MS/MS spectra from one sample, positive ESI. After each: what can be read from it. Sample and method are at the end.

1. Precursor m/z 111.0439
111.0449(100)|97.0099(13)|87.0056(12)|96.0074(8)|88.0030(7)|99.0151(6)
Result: Best ion formula, uncertain: C6H7O2+. This scan alone may not settle the call. Elutes at 0.7 min.

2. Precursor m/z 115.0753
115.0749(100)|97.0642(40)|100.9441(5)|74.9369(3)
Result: Ion C6H11O2+, likely [M+H]+ of C6H10O2; structure open. This scan alone may not settle the call. Elutes at 0.8 min.
Peak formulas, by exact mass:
- 97.0642: C6H9O+
- 115.0749: C6H11O2+ precursor
Chance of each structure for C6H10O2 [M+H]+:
- Caprolactone, O=C1CCCCCO1 (0.28)
- 5-Hexanolide, CC1CCCC(=O)O1 (0.04)
- Hexane-2,5-dione, CC(=O)CCC(C)=O (0.04)
- Gamma-Caprolactone, CCC1CCC(=O)O1 (0.03)
- none of these (0.61)

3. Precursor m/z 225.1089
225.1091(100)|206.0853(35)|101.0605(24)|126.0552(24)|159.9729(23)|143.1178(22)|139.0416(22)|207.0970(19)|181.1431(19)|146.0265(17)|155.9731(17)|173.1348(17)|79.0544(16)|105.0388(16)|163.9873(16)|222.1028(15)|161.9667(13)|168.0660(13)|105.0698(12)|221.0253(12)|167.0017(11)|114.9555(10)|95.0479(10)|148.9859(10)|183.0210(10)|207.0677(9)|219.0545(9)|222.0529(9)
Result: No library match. Formula: undetermined. Precursor loses H2O to 207.0970. Elutes at 0.8 min.

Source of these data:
Organism: Homo sapiens
Instrument: maXis
Study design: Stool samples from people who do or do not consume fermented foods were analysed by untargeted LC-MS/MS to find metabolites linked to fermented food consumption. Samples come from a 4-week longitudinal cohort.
Material: feces
Project: Danone fermentation study
